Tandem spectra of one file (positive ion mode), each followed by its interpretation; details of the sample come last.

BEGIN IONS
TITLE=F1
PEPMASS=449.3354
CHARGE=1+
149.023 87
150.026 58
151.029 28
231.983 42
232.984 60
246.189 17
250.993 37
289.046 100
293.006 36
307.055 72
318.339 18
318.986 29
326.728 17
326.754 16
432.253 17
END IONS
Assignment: Best ion formula, uncertain: C26H45N2O4+. A better scan would help confirm this. RT = 31.5 min

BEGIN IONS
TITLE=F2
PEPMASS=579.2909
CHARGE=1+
95.085 36 C7H11+
96.088 5
97.101 18 C7H13+
109.101 23 C8H13+
110.104 4
111.117 5 C8H15+
123.116 13 C9H15+
135.117 8 C10H15+
137.132 6 C10H17+
141.121 3
158.048 3
224.282 4
237.876 4
239.235 10
240.241 5
247.243 5 C18H31+
251.051 4
267.268 6 C18H35O+
296.131 4
301.141 100 C16H22NaO4+
490.132 4
560.288 6
END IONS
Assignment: Best ion formula, uncertain: C32H44NaO8+. Confidence 0.59. RT = 31.5 min

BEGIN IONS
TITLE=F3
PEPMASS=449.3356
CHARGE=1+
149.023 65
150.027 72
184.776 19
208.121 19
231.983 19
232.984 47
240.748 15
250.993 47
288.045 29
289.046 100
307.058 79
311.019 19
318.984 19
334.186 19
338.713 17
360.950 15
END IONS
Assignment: Best ion formula, uncertain: C26H45N2O4+. A better scan would help confirm this. RT = 31.7 min

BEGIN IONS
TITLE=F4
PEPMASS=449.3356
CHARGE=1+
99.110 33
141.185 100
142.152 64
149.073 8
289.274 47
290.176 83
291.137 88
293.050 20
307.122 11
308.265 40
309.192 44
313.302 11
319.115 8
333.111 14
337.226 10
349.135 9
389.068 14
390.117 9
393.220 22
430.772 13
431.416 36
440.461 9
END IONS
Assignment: Best ion formula, uncertain: C26H45N2O4+. A better scan would help confirm this. Much of the strong signal is not assigned to this ion. RT = 31.7 min

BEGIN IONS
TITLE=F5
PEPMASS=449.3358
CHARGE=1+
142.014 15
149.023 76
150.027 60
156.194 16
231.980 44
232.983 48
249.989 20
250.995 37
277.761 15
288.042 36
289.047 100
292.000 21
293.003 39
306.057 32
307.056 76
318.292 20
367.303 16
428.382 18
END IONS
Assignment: Best ion formula, uncertain: C26H45N2O4+. A better scan would help confirm this. RT = 31.9 min

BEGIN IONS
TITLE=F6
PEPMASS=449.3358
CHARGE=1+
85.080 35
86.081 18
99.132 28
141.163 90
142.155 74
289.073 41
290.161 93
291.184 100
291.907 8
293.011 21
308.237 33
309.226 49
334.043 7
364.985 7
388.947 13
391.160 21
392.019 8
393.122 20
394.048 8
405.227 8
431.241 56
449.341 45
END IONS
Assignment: Best ion formula, uncertain: C26H45N2O4+. RT = 31.9 min

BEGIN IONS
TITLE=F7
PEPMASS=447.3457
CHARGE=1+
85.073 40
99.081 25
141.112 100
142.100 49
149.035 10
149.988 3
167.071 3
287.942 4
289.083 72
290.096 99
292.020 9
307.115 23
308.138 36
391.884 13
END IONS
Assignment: Best ion formula, uncertain: C28H47O4+. A better scan would help confirm this. Much of the strong signal is not assigned to this ion. RT = 31.9 min

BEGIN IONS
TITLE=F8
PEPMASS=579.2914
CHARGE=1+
95.018 4
95.085 46 C7H11+
97.101 20 C7H13+
109.101 30 C8H13+
111.117 10 C8H15+
118.149 5
121.100 10 C9H13+
123.116 15 C9H15+
137.127 4
149.132 5 C11H17+
171.098 5 C7H16NaO3+
198.789 5
239.236 14 C16H31O+
301.141 100 C16H22NaO4+
302.785 6
424.177 5
453.238 7
525.170 5
547.017 5
579.287 14 precursor
END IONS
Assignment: Best ion formula, uncertain: C32H44NaO8+. Confidence 0.59. RT = 31.9 min

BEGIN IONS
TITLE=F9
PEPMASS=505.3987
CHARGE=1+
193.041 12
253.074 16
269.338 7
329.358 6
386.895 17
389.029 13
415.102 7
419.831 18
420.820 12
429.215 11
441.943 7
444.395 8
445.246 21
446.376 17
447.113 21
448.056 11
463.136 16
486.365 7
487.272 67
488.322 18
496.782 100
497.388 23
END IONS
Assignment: Best ion formula, uncertain: C30H53N2O4+. A better scan would help confirm this. Much of the strong signal is not assigned to this ion. RT = 32.0 min

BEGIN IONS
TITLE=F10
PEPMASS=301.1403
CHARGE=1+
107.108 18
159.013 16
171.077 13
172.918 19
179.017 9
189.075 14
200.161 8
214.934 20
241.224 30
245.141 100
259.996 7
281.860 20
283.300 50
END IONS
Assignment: Best ion formula, uncertain: C16H22NaO4+. A better scan would help confirm this. RT = 32.1 min

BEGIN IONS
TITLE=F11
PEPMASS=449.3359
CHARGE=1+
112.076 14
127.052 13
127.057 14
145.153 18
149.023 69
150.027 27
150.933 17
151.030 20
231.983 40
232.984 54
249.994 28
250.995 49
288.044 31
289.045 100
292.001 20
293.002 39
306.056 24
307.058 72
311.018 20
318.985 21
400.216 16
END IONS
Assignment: Best ion formula, uncertain: C26H45N2O4+. A better scan would help confirm this. RT = 32.1 min

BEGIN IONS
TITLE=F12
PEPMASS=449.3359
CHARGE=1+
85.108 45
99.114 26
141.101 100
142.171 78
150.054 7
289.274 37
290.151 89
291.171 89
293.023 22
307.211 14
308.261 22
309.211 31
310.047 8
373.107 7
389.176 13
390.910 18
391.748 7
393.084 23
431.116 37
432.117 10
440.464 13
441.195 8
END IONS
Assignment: Best ion formula, uncertain: C26H45N2O4+. RT = 32.1 min

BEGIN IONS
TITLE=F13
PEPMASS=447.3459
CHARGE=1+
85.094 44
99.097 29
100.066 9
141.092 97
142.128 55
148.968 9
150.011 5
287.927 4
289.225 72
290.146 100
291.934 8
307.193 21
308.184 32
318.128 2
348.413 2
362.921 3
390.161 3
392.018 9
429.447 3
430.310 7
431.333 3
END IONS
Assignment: Best ion formula, uncertain: C28H47O4+. A better scan would help confirm this. Much of the strong signal is not assigned to this ion. RT = 32.1 min

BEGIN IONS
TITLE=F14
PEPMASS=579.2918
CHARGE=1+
90.981 4
95.085 29 C7H11+
97.101 17 C7H13+
109.101 17 C8H13+
110.104 3
111.116 5 C8H15+
123.117 12 C9H15+
137.133 6
151.149 4
168.867 4
177.008 3
178.851 3
213.791 3
239.238 7
267.268 4
301.141 100 C16H22NaO4+
307.346 3
317.690 4
560.292 7
579.287 6 precursor
END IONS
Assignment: Best ion formula, uncertain: C32H44NaO8+. Confidence 0.59. RT = 32.1 min

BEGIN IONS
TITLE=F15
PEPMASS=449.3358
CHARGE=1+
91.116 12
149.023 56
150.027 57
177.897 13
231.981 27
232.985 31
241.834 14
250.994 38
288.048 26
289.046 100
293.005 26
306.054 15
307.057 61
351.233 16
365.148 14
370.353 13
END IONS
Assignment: Best ion formula, uncertain: C26H45N2O4+. A better scan would help confirm this. RT = 32.3 min

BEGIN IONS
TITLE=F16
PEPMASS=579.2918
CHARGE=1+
92.973 4
95.085 30 C7H11+
97.101 11 C7H13+
109.101 18 C8H13+
110.134 4
111.117 5 C8H15+
123.117 12 C9H15+
135.117 5 C10H15+
137.133 7 C10H17+
143.189 4
172.036 4
209.197 5
216.171 4
239.238 8
292.342 4
301.141 100 C16H22NaO4+
301.215 6 C20H29O2+
313.330 4
327.080 4
382.150 4
453.213 6
579.287 12 precursor
END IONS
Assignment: Best ion formula, uncertain: C32H44NaO8+. Confidence 0.59. RT = 32.3 min

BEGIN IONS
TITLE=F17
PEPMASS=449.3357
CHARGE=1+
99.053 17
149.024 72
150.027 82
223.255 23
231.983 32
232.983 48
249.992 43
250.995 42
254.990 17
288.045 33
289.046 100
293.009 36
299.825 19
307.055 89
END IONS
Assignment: Best ion formula, uncertain: C26H45N2O4+. A better scan would help confirm this. RT = 32.5 min

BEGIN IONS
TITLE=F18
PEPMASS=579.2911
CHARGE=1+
95.085 28 C7H11+
96.089 5
97.101 9 C7H13+
109.101 26 C8H13+
111.117 5 C8H15+
120.956 4
121.102 4
123.117 10 C9H15+
137.131 8
178.181 4
209.198 4
239.237 8 C16H31O+
301.141 100 C16H22NaO4+
319.737 4
356.066 5
379.983 4
510.430 5
556.398 4
579.287 11 precursor
END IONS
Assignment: Best ion formula, uncertain: C32H44NaO8+. Confidence 0.59. RT = 32.5 min

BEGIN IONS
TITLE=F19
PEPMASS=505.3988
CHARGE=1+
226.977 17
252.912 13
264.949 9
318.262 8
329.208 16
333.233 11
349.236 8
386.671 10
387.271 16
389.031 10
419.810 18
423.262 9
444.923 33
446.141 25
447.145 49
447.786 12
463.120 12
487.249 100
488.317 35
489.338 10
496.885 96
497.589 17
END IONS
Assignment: Best ion formula, uncertain: C30H53N2O4+. A better scan would help confirm this. Much of the strong signal is not assigned to this ion. RT = 32.6 min

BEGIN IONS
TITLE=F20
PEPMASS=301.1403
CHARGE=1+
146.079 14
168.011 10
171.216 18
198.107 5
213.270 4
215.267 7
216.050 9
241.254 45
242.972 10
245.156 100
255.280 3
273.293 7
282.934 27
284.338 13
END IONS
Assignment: Best ion formula, uncertain: C16H22NaO4+. A better scan would help confirm this. RT = 32.7 min

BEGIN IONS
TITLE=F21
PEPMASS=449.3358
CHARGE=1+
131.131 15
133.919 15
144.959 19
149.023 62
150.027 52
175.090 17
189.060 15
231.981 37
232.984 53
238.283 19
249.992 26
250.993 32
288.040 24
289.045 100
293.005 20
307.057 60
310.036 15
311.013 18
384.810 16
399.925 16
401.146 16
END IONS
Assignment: Best ion formula, uncertain: C26H45N2O4+. A better scan would help confirm this. RT = 32.7 min

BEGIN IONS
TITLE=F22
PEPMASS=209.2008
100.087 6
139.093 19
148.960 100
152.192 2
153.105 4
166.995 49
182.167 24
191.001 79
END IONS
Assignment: Likely siloxane background ion. A better scan would help confirm this. Confidence 0.93. RT = 32.7 min

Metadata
Source: Homo sapiens
Extract: modified Folch chloroform/methanol
Material: plasma
Method: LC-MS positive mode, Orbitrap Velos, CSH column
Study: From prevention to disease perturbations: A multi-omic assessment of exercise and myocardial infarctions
